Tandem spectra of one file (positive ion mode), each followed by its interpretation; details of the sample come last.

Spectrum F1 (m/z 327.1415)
98.984 96
116.995 7
169.048 3
174.993 30
181.084 18 C8H14NaO3+ loss of C6H10O4
233.036 4
251.000 7
327.141 100 C14H24NaO7+ (precursor)
Tentative composition C14H24NaO7+. Another ion of the same compound would help confirm this. Confidence 0.75. RT = 8.1 min

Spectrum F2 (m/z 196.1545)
59.049 24 C3H7O+ loss of C5H15NO3
70.065 14
103.075 100 C5H11O2+ loss of C3H11NO2
136.076 5
161.117 6 C8H17O3+ loss of H2O + NH3
164.043 5
178.087 6
178.123 7
178.167 12
179.128 13 C8H19O4+ loss of NH3
Tentatively 2-(2-(2-ethoxyethoxy)ethoxy)ethanol, COCCOCCOCCOC or a related isomer (C8H18O4, [M+NH4]+). Likely class: Organooxygen compounds. Confidence 0.69. RT = 8.1 min.
Ranked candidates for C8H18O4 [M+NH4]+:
  2-(2-(2-ethoxyethoxy)ethoxy)ethanol, COCCOCCOCCOC, p=0.29
  not listed, p=0.71

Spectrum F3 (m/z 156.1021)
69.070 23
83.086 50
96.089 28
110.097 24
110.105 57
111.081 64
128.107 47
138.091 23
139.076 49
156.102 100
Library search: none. Formula: undetermined. Losses from the precursor: NH3 to 139.076, CO to 128.107, CH3NO to 111.081, CH2O2 to 110.097. Low-mass fragments fit 139.076 C8H11O2+, 138.091 C8H12NO+, 128.107 C7H14NO+, 111.081 C7H11O+, 110.097 C7H12N+, 83.086 C6H11+, 69.070 C5H9+. RT = 8.2 min

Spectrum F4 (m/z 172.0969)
70.065 29 C4H8N+ loss of C4H6O3
95.049 17 C6H7O+ loss of C2H7NO2
95.086 16 C7H11+ loss of CH3NO3
112.076 64 C6H10NO+ loss of C2H4O2
112.112 14
126.128 18
130.086 11 C6H12NO2+ loss of C2H2O
130.123 100
140.071 19 C7H10NO2+ loss of CH4O
172.097 22 C8H14NO3+ (precursor)
Ion C8H14NO3+, likely [M+H]+ of C8H13NO3; structure open. Confidence 0.85. RT = 8.2 min

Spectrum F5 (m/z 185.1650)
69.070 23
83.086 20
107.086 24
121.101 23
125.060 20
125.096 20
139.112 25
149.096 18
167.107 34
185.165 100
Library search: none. Formula: undetermined. Low-mass fragments fit 139.112 C9H15O+, 125.096 C8H13O+, 83.086 C6H11+, 69.070 C5H9+. RT = 8.2 min

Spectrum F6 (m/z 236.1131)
57.070 9 C4H9+ loss of C5H9NO6
101.060 13 C5H9O2+ loss of C4H9NO4
159.065 100 C7H11O4+ loss of C2H7NO2
180.110 9
190.123 12
195.099 9
208.097 8
218.118 16
218.155 32
218.198 13
Tentative composition C9H18NO6+. A better scan would help confirm this. Confidence 0.78. RT = 8.2 min.
Ranked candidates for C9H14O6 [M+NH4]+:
  triacetin, CC(=O)OCC(COC(C)=O)OC(C)=O, p=0.31
  not listed, p=0.69

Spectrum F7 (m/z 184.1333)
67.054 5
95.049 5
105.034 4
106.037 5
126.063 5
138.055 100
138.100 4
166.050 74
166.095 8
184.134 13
Ion formula C10H18NO2+; adduct and structure open. Some main peaks are unassigned, so the spectrum may be mixed. RT = 8.2 min

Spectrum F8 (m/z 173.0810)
67.054 32 C5H7+ loss of C3H6O4
95.086 51 C7H11+ loss of CH2O4
109.065 28 C7H9O+ loss of CH2O2 + H2O
109.101 100
113.060 22 C6H9O2+ loss of C2H4O2
137.060 57 C8H9O2+ loss of 2 H2O
137.096 25
155.070 30 C8H11O3+ loss of H2O
155.107 43
173.081 42 C8H13O4+ (precursor)
Ion formula C8H13O4+; adduct and structure open. Confidence 0.99. RT = 8.3 min

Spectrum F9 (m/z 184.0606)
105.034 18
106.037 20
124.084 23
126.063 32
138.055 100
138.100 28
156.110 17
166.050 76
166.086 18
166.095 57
Ion C8H10NO4+, likely [M+H]+ of C8H9NO4; structure open. RT = 8.4 min

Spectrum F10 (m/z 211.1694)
81.070 16 C6H9+ loss of C7H14O2
95.086 24 C7H11+ loss of C6H12O2
105.034 100
109.101 35 C8H13+ loss of C5H10O2
123.117 18 C9H15+ loss of C4H8O2
165.091 21
175.149 17 C13H19+ loss of 2 H2O
193.123 19
193.170 18
211.170 67 C13H23O2+ (precursor)
Ion formula C13H23O2+; adduct and structure open. Confidence 1.00. RT = 8.4 min

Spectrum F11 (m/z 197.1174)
57.070 54 C4H9+ loss of C7H8O3
95.086 84 C7H11+ loss of C4H6O3
109.101 71 C8H13+ loss of C3H4O3
123.081 50 C8H11O+ loss of C3H6O2
141.055 67 C7H9O3+ loss of C4H8
141.091 85 C8H13O2+ loss of C3H4O
165.139 100
179.107 70 C11H15O2+ loss of H2O
179.144 53
197.117 73 C11H17O3+ (precursor)
Ion C11H17O3+, likely [M+H]+ of C11H16O3; structure open. Confidence 0.80. RT = 8.5 min

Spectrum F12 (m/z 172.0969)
70.065 34 C4H8N+ loss of C4H6O3
95.049 50 C6H7O+ loss of C2H7NO2
112.076 100 C6H10NO+ loss of C2H4O2
126.100 34
126.128 59
130.087 26 C6H12NO2+ loss of C2H2O
130.123 37
140.071 32 C7H10NO2+ loss of CH4O
154.095 32
172.096 32 C8H14NO3+ (precursor)
Ion C8H14NO3+, likely [M+H]+ of C8H13NO3; structure open. Confidence 0.85. RT = 8.6 min

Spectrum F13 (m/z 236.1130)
57.070 10 C4H9+ loss of C5H9NO6
101.060 17 C5H9O2+ loss of C4H9NO4
159.065 100 C7H11O4+ loss of C2H7NO2
180.111 26
183.102 12
183.138 12
200.069 10 C9H12O5+•
218.082 14
218.155 11
218.199 27
Tentatively triacetin, CC(=O)OCC(COC(C)=O)OC(C)=O or a related isomer (C9H14O6, [M+NH4]+). Confidence 0.64. RT = 8.6 min.
Ranked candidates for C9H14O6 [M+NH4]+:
  triacetin, CC(=O)OCC(COC(C)=O)OC(C)=O, p=0.27
  1,1-diacetyloxypropan-2-yl acetate, CC(=O)OC(C)C(OC(C)=O)OC(C)=O, p=0.19
  not listed, p=0.54

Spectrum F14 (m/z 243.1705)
57.070 3
112.112 6 C7H14N+ loss of C5H9NO3
126.128 19 C8H16N+ loss of C4H7NO3
172.133 100 C9H18NO2+ loss of C3H5NO
243.171 28 C12H23N2O3+ (precursor)
Ion C12H23N2O3+, likely [M+H]+ of C12H22N2O3; structure open. Confidence 0.84. RT = 8.6 min

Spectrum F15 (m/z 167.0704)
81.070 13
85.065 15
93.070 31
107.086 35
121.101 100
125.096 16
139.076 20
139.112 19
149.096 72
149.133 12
Ion C9H11O3+, likely [M+H]+ of C9H10O3; structure open. RT = 8.7 min

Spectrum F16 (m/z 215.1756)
71.049 10 C4H7O+ loss of C7H16N2O
86.060 13 C4H8NO+ loss of C7H15NO
109.101 25 C8H13+ loss of C3H10N2O2
115.123 32 C6H15N2+ loss of C5H8O2
121.101 12
123.081 22 C8H11O+ loss of C3H12N2O
127.112 100 C8H15O+ loss of C3H8N2O
179.107 15
197.117 10
215.176 72 C11H23N2O2+ (precursor)
Tentative composition C11H23N2O2+. Another ion of the same compound would help confirm this. Confidence 0.81. RT = 8.7 min

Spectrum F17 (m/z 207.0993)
73.065 5 C4H9O+ loss of C6H7NaO2
87.044 4 C4H7O2+ loss of C6H9NaO
109.101 5 C8H13+ loss of C2H3NaO3
123.081 6 C8H11O+ loss of C2H5NaO2
133.101 6 C10H13+ loss of H3NaO3
147.117 6
149.096 4 C10H13O+ loss of H3NaO2
151.076 5 C9H11O2+ loss of CH5NaO
189.164 19
207.100 100 C10H16NaO3+ (precursor)
Ion C10H16NaO3+, likely [M+Na]+ of C10H16O3; structure open. Another ion of the same compound would help confirm this. Confidence 0.82. RT = 8.8 min

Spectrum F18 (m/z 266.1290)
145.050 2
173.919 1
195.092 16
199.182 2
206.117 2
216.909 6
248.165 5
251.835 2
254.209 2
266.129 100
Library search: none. Formula: undetermined. RT = 8.8 min

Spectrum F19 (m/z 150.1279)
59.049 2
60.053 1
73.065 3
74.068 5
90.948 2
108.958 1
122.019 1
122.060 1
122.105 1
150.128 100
Tentative composition C10H16N+. RT = 8.9 min

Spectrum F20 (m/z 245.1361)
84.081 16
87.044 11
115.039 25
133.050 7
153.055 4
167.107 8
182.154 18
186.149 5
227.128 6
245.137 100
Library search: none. Formula: undetermined. Low-mass fragments fit 84.081 C5H10N+. Often a marker: 84.081 (lysine or pipecolate immonium); isomers are possible. RT = 8.9 min

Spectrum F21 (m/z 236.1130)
57.070 8 C4H9+ loss of C5H9NO6
101.060 12 C5H9O2+ loss of C4H9NO4
128.009 6
138.136 6
138.149 6
159.065 100 C7H11O4+ loss of C2H7NO2
180.111 20
218.082 10
218.118 6
218.199 13
Tentatively triacetin, CC(=O)OCC(COC(C)=O)OC(C)=O or a related isomer (C9H14O6, [M+NH4]+). Confidence 0.63. RT = 9.0 min.
Ranked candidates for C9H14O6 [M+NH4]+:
  triacetin, CC(=O)OCC(COC(C)=O)OC(C)=O, p=0.38
  1,1-diacetyloxypropan-2-yl acetate, CC(=O)OC(C)C(OC(C)=O)OC(C)=O, p=0.08
  not listed, p=0.54

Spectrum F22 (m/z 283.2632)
57.070 27 C4H9+
71.086 23 C5H11+
83.086 34 C6H11+
85.101 21 C6H13+ loss of C12H22O2
97.101 21 C7H13+ loss of C11H22O2
111.117 25 C8H15+ loss of C10H20O2
121.065 30
135.117 24 C10H15+ loss of C8H20O2
149.096 100
247.243 25 C18H31+ loss of 2 H2O
Ion C18H35O2+, likely [M+H]+ of C18H34O2; structure open. Confidence 0.86. RT = 9.1 min

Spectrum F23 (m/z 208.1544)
59.049 9 C3H7O+ loss of C6H15NO3
109.101 37 C8H13+ loss of CH9NO4
127.112 100 C8H15O+ loss of CH7NO3
161.973 6
173.118 24 C9H17O3+ loss of H2O + NH3
184.989 12
190.086 5
190.123 8
190.159 3
Tentative composition C9H22NO4+. Confidence 0.86. RT = 9.1 min

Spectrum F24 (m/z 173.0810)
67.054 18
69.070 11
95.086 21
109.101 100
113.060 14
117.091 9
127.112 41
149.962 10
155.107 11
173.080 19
Ion C8H13O4+, likely [M+H]+ of C8H12O4; structure open. RT = 9.1 min

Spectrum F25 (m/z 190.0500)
162.055 70 C9H8NO2+ loss of CO
190.050 100 C10H8NO3+ (precursor)
Ion C10H8NO3+, likely [M+H]+ of C10H7NO3; structure open. The call may need more than this one scan. Confidence 0.70. RT = 9.1 min.
Ranked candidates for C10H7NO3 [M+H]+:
  Kynurenic acid, O=C(O)c1cc(=O)c2ccccc2[nH]1, p=0.45
  8-hydroxy-2-quinolinecarboxylic acid, O=C(O)c1ccc2cccc(O)c2n1, p=0.04
  not listed, p=0.51

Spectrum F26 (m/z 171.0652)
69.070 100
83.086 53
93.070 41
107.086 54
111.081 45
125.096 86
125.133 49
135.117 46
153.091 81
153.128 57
Ion C8H11O4+, likely [M+H]+ of C8H10O4; structure open. RT = 9.2 min

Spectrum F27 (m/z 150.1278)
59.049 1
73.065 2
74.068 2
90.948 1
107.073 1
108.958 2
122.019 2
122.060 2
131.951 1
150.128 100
Tentative composition C10H16N+. RT = 9.2 min

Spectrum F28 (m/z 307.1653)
137.046 11
159.081 4 C11H11O+ loss of C5H12N2O3
205.072 9
229.134 5 C14H17N2O+ loss of C2H6O3
275.139 6 C15H19N2O3+ loss of CH4O
289.155 100 C16H21N2O3+ loss of H2O
307.166 58 C16H23N2O4+ (precursor)
Ion C16H23N2O4+, likely [M+H]+ of C16H22N2O4; structure open. Confidence 0.88. RT = 9.3 min

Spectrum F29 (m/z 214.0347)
69.070 4
100.039 8 C4H6NO2+ loss of C4H2O4
141.001 10
154.086 10
158.027 7
168.102 7
196.024 100 C8H6NO5+ loss of H2O
214.035 65 C8H8NO6+ (precursor)
Ion C8H8NO6+, likely [M+H]+ of C8H7NO6; structure open. Confidence 0.81. RT = 9.4 min

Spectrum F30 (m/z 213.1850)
69.070 100 C5H9+ loss of C8H16O2
83.086 84 C6H11+ loss of C7H14O2
107.086 83 C8H11+ loss of C5H14O2
111.081 75 C7H11O+ loss of C6H14O
121.101 60
149.096 56
177.091 57
177.164 70 C13H21+ loss of 2 H2O
195.138 85
213.185 58 C13H25O2+ (precursor)
Ion C13H25O2+, likely [M+H]+ of C13H24O2; structure open. Confidence 0.81. RT = 9.4 min

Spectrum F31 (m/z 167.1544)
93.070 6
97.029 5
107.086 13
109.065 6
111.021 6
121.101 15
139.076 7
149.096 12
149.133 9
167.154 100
Tentative composition C10H19N2+. The call may need more than this one scan. RT = 9.4 min

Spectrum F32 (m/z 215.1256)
71.049 5 C4H7O+ loss of C5H13NaO3
95.086 4 C7H11+ loss of C2H9NaO4
97.065 4 C6H9O+ loss of C3H11NaO3
101.060 3 C5H9O2+ loss of C4H11NaO2
109.101 17 C8H13+ loss of CH7NaO4
123.081 10 C8H11O+ loss of CH9NaO3
127.112 55 C8H15O+ loss of CH5NaO3
174.985 4
179.107 3
215.126 100 C9H20NaO4+ (precursor)
Tentative composition C9H20NaO4+. Another ion of the same compound would help confirm this. Confidence 0.72. RT = 9.5 min

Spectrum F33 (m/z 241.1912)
69.070 13 C5H9+ loss of C8H16N2O2
83.086 12 C6H11+ loss of C7H14N2O2
95.086 12 C7H11+ loss of C6H14N2O2
101.107 86 C5H13N2+ loss of C8H12O2
123.080 17 C8H11O+ loss of C5H14N2O
135.117 9 C10H15+ loss of C3H10N2O2
141.091 17 C8H13O2+ loss of C5H12N2
205.123 10
223.133 12
241.191 100 C13H25N2O2+ (precursor)
Tentative composition C13H25N2O2+. Confidence 0.65. RT = 9.5 min

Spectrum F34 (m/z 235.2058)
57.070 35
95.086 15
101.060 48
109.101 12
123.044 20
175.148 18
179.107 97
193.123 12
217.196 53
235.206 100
Tentative composition C16H27O+. The call may need more than this one scan. RT = 9.5 min

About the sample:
Listed for the study as a whole: Synechococcus, environmental samples
Instrument: Q Exactive HF
Preparation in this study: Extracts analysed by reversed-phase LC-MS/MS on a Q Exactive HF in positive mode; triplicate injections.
Material: algae extract
Method: positive mode LC-MS/MS, Q Exactive HF
Data set: DOM Interlab-LCMS 2021 - Lab24
Repository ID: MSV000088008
